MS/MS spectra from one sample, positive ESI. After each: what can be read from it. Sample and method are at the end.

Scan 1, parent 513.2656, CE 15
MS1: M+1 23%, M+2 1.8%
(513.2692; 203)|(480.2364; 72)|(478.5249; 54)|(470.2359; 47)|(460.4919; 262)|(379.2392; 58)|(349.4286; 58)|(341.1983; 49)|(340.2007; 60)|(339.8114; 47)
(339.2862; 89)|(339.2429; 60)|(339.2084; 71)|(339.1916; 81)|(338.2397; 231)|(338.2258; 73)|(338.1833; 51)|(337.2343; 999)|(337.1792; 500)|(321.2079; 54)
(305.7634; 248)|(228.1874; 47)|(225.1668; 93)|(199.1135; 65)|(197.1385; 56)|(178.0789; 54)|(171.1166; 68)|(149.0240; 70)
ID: Best ion formula, uncertain: C24H42NaO10+. This scan alone may not settle the call. Retention time: 434 s.

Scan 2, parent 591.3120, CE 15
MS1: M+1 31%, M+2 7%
(591.3127; 150) = C30H48NaO10+ precursor|(417.2898; 41)|(417.2832; 20)|(416.2839; 351)|(415.2810; 999) = C24H40NaO4+ loss of C6H8O6
ID: Tentatively deoxycholic acid 3-glucuronide, CC(CCC(=O)O)C1CCC2C3CCC4CC(OC5OC(C(=O)O)C(O)C(O)C5O)CCC4(C)C3CC(O)C12C or a related isomer (C30H48O10, [M+Na]+). Likely class: Steroids and steroid derivatives. (p = 0.70). Retention time: 437 s.

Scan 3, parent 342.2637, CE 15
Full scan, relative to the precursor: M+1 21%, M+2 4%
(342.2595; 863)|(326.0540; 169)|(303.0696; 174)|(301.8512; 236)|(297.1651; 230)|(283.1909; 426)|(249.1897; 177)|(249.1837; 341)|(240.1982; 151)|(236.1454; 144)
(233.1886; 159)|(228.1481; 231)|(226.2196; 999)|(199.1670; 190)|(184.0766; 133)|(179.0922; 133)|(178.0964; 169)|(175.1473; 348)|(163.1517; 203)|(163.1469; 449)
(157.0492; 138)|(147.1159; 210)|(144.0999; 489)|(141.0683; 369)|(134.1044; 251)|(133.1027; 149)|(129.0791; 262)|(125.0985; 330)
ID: Best ion formula, uncertain: C19H36NO4+. This scan alone may not settle the call. Some main peaks are unassigned, so the spectrum may be mixed. Retention time: 437 s.

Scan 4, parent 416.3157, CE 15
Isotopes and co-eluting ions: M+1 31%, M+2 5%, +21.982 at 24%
(416.3157; 453) = C26H42NO3+ precursor|(341.2807; 281)|(324.2739; 308)|(323.2734; 999) = C24H35+ loss of C2H7NO3|(241.1964; 203) = C18H25+ loss of C8H17NO3|(229.1951; 166) = C17H25+ loss of C9H17NO3|(227.1809; 210) = C17H23+ loss of C9H19NO3|(215.1775; 183)|(213.1631; 330) = C16H21+|(189.1638; 172) = C14H21+
(187.1467; 231) = C14H19+|(175.1507; 166)|(171.1172; 244) = C13H15+|(161.1322; 317) = C12H17+|(159.1178; 360) = C12H15+|(157.1010; 197) = C12H13+|(149.1330; 279) = C11H17+|(147.1171; 397) = C11H15+|(145.1013; 319) = C11H13+|(143.0849; 267) = C11H11+
(135.1179; 527) = C10H15+|(133.1017; 436) = C10H13+|(131.1245; 341)|(131.0857; 234) = C10H11+|(119.0867; 480) = C9H11+|(109.1009; 222) = C8H13+|(107.0854; 202) = C8H11+|(105.0703; 391) = C8H9+
ID: Composition C26H42NO3+; not identified further. Likely class: Steroids and steroid derivatives. This scan alone may not settle the call. (p = 0.97). Retention time: 441 s.

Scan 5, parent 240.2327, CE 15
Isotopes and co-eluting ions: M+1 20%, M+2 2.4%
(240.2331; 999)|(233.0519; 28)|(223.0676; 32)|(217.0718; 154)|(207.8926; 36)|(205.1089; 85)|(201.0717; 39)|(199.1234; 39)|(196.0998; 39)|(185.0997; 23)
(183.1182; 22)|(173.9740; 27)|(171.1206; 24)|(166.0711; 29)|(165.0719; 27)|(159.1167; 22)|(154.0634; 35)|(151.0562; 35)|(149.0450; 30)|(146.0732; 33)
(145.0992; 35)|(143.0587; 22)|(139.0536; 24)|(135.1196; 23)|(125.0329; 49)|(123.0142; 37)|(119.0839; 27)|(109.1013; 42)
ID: Composition C15H30NO+; not identified further. This scan alone may not settle the call. Retention time: 442 s.

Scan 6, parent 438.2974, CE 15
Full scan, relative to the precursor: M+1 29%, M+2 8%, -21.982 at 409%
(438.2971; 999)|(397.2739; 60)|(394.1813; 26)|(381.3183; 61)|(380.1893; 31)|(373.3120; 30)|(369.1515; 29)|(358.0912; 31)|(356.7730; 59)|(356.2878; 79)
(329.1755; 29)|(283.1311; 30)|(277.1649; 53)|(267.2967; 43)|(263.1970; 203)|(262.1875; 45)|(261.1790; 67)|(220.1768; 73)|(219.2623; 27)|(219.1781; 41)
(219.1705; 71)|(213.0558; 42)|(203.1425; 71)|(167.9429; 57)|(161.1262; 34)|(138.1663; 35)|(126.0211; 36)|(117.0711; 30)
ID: Best ion formula, uncertain: C26H41NNaO3+. Another ion of the same compound would help confirm this. Retention time: 444 s.

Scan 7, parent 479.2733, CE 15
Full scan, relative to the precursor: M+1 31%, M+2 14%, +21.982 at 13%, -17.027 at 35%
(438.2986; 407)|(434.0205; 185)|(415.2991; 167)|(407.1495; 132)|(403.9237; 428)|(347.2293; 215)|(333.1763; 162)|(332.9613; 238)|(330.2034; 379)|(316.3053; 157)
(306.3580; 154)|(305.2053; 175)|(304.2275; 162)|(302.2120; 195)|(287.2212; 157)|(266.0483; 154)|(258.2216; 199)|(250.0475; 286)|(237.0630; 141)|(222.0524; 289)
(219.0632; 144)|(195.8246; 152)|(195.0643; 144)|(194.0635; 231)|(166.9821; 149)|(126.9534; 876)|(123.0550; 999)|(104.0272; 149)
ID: Neutral losses: C5H8O4 to 347.2293. No formula scored well. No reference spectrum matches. Retention time: 445 s.

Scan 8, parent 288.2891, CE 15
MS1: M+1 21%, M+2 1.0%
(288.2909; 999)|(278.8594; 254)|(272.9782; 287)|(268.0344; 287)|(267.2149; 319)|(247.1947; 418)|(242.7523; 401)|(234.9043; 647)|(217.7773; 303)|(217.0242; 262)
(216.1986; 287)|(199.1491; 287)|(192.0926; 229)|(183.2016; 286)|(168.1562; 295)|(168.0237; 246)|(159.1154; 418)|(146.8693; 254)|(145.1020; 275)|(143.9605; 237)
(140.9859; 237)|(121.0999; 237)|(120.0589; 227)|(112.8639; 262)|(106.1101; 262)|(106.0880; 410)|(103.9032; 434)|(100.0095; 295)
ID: Best ion formula, uncertain: C17H38NO2+. This scan alone may not settle the call. Some main peaks are unassigned, so the spectrum may be mixed. Retention time: 448 s.

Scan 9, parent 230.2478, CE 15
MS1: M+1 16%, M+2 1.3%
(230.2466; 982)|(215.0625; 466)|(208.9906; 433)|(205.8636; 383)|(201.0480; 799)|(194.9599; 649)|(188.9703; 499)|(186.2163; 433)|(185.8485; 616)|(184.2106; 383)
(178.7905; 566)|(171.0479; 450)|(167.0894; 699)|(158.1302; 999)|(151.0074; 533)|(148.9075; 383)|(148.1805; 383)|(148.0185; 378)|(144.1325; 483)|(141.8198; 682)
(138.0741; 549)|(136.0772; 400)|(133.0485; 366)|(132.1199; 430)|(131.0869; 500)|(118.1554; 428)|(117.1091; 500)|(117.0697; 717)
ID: Best ion formula, uncertain: C14H32NO+. Some main peaks are unassigned, so the spectrum may be mixed. Retention time: 453 s.

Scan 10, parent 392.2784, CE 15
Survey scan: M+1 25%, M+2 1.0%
(392.2801; 376) = C23H38NO4+ precursor|(377.2197; 77)|(336.1009; 102)|(317.2191; 98)|(306.1151; 73)|(279.9002; 102)|(267.8463; 80)|(259.1107; 73)|(257.0432; 84)|(244.0247; 102)
(216.1087; 142)|(213.1629; 139) = C16H21+ loss of C7H17NO4|(208.0454; 87)|(200.1573; 95)|(199.1579; 128)|(199.1104; 80) = C14H15O+ loss of C9H23NO3|(189.0712; 999) = C15H9+|(172.1302; 98)|(165.0195; 95) = C8H5O4+|(155.0835; 87)
(152.0629; 106)|(149.0235; 244) = C8H5O3+|(136.9921; 87)|(133.9817; 109)|(124.0865; 105)|(117.0699; 80) = C9H9+|(111.0438; 135) = C6H7O2+|(107.0500; 113) = C7H7O+
ID: Best ion formula, uncertain: C23H38NO4+. This scan alone may not settle the call. (p = 0.75). Retention time: 454 s.

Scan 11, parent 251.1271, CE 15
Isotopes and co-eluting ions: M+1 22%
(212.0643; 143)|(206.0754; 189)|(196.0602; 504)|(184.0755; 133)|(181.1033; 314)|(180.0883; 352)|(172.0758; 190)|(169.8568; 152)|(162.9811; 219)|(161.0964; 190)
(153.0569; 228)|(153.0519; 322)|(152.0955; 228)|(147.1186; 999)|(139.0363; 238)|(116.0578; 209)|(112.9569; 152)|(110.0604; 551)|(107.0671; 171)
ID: Best ion formula, uncertain: C14H19O4+. This scan alone may not settle the call. Some main peaks are unassigned, so the spectrum may be mixed. Retention time: 460 s.

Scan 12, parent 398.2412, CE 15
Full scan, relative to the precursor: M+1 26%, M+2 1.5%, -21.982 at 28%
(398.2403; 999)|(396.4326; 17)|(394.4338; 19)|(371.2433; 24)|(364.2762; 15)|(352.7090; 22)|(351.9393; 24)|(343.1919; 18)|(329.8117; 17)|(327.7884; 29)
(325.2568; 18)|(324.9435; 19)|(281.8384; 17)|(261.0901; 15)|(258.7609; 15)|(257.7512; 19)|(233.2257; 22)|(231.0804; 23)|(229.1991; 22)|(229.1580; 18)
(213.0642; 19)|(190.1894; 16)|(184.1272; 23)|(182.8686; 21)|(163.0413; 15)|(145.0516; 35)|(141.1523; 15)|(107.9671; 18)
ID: Best ion formula, uncertain: C21H33N3NaO3+. Another ion of the same compound would help confirm this. Retention time: 461 s.

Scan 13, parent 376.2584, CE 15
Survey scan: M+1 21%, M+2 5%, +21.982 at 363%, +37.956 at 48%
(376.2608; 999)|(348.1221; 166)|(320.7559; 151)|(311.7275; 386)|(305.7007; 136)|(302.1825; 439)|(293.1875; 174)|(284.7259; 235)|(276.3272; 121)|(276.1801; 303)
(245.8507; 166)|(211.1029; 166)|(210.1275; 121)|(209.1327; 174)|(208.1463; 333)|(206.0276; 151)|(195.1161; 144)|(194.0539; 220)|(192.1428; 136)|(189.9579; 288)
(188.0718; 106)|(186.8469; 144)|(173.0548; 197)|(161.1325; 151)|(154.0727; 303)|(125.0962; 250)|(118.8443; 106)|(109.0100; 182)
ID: Composition C21H34N3O3+; not identified further. This scan alone may not settle the call. Some main peaks are unassigned, so the spectrum may be mixed. Retention time: 462 s.

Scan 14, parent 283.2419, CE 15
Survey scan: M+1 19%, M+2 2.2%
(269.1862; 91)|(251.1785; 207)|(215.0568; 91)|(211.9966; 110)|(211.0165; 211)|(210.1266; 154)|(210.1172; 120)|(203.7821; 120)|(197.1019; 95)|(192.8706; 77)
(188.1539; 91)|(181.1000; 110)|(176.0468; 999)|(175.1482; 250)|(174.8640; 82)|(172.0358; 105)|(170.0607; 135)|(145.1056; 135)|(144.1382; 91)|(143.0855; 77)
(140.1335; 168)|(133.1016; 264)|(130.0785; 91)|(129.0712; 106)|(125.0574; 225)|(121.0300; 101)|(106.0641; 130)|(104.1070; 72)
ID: Small ions: 143.0855 C11H11+, 133.1016 C10H13+, 129.0712 C10H9+. No formula scored well. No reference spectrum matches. Retention time: 465 s.

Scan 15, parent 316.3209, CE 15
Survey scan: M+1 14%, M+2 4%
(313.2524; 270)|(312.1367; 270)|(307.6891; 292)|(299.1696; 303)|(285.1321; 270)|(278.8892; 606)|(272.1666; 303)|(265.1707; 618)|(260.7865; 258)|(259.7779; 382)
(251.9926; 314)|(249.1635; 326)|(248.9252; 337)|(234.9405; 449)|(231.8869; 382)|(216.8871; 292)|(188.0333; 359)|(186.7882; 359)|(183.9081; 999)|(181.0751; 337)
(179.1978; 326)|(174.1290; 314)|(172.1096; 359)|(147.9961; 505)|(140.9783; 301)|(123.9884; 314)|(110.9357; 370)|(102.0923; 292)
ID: Best ion formula, uncertain: C19H42NO2+. This scan alone may not settle the call. Some main peaks are unassigned, so the spectrum may be mixed. Retention time: 469 s.

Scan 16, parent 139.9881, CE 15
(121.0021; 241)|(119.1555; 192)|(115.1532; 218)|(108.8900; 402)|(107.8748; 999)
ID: Likely inorganic or metal-containing ion. This scan alone may not settle the call. (p = 0.72) The spectrum may be mixed. Retention time: 473 s.

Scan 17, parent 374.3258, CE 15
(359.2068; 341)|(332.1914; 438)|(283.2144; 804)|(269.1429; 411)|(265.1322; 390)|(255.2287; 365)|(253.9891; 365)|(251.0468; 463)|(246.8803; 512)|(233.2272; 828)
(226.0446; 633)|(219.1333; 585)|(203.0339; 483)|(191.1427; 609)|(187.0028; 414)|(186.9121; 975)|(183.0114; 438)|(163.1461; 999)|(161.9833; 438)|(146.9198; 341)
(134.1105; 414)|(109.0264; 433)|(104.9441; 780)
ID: Best ion formula, uncertain: C21H44NO4+. This scan alone may not settle the call. Some main peaks are unassigned, so the spectrum may be mixed. Retention time: 478 s.

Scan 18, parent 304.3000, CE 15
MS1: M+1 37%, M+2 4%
(304.2979; 373) = C21H38N+ precursor|(260.1720; 99)|(237.1367; 112)|(224.1040; 152)|(222.0967; 99)|(217.0986; 146)|(212.2369; 999) = C14H30N+ loss of C7H8|(200.9466; 146)|(166.0769; 251)|(149.0988; 106)
(148.1116; 126) = C10H14N+ loss of C11H24|(130.9921; 104)|(107.0366; 99)
ID: Tentatively Benzododecinium, CCCCCCCCCCCC[N+](C)(C)Cc1ccccc1 or a related isomer (C21H38N, [M]+). Likely class: Benzene and substituted derivatives. (p = 0.65). Retention time: 479 s.
Chance of each structure for C21H38N [M]+: Benzododecinium, CCCCCCCCCCCC[N+](C)(C)Cc1ccccc1, p=0.43; none of these, p=0.57

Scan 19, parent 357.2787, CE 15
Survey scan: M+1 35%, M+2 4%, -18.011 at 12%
(357.2781; 501) = C24H37O2+ precursor|(257.7544; 557)|(247.1689; 214) = C16H23O2+ loss of C8H14|(230.2894; 226)|(215.1790; 251) = C16H23+ loss of C8H14O2|(201.1671; 200)|(194.0553; 909)|(187.1481; 222) = C14H19+ loss of C10H18O2|(185.1326; 247) = C14H17+ loss of C10H20O2|(177.0798; 218)
(175.1501; 246)|(173.1363; 310)|(171.1187; 197)|(161.1324; 360) = C12H17+ loss of C12H20O2|(160.1259; 352)|(159.1169; 704) = C12H15+ loss of C12H22O2|(149.1324; 377) = C11H17+|(147.1184; 461) = C11H15+|(145.1054; 188)|(145.1007; 331) = C11H13+
(141.0698; 180) = C11H9+|(135.1207; 197)|(133.1013; 999) = C10H13+|(119.0867; 716) = C9H11+|(111.0815; 272) = C7H11O+|(109.1004; 205) = C8H13+|(107.0857; 394) = C8H11+|(105.0701; 469) = C8H9+
ID: Best ion formula, uncertain: C24H37O2+. (p = 0.87). Retention time: 485 s.

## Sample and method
Acquired on: Waters SYNAPT G2-S
